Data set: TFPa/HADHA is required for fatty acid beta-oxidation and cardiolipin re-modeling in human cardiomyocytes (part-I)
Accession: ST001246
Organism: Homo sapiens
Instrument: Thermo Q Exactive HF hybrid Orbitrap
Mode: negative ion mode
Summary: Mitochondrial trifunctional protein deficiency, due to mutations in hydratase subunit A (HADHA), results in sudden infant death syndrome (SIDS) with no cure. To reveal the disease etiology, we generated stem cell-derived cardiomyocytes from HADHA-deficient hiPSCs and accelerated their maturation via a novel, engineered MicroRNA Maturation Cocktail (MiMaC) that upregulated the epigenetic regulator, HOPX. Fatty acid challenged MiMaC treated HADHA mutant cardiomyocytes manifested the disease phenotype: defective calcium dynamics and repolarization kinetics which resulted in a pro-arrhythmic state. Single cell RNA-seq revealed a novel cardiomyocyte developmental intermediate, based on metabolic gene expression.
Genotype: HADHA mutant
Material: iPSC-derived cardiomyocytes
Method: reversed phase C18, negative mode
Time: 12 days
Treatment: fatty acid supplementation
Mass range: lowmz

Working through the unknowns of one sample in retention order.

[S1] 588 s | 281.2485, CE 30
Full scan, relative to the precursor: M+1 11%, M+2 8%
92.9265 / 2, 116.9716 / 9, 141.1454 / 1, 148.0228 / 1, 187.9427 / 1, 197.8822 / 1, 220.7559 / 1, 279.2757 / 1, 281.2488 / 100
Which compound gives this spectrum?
Likely inorganic or metal-containing ion. A better scan would help confirm this. (p = 0.78)

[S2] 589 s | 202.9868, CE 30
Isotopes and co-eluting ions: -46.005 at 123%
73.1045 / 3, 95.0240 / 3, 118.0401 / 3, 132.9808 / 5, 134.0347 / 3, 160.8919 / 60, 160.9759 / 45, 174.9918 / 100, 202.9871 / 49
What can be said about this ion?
Neutral losses: CO to 174.9918, C2H2O to 160.9759.

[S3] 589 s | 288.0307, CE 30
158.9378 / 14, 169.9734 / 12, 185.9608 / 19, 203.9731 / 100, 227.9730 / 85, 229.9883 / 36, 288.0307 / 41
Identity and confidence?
Likely inorganic or metal-containing ion. (p = 0.80) The spectrum may be mixed.

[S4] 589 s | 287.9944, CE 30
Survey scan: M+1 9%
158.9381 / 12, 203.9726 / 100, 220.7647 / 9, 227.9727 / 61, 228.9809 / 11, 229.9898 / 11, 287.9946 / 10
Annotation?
Likely inorganic or metal-containing ion. (p = 0.80)

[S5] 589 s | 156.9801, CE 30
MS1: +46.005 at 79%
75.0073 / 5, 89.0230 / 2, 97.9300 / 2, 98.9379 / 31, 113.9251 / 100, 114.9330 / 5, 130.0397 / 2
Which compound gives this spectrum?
Likely inorganic or metal-containing ion. (p = 0.80)

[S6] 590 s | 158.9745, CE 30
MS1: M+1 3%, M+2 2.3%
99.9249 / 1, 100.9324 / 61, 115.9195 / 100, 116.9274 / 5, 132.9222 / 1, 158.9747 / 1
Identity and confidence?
Likely inorganic or metal-containing ion. (p = 0.80)

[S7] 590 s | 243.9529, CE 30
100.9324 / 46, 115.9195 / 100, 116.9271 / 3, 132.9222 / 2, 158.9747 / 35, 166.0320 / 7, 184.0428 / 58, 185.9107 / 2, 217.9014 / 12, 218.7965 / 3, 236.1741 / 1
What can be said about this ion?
Likely inorganic or metal-containing ion. (p = 0.80) The spectrum may be mixed.

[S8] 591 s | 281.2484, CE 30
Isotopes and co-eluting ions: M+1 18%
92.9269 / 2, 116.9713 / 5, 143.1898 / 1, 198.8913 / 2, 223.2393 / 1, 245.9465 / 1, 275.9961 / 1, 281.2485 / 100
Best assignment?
Likely inorganic or metal-containing ion. (p = 0.80)
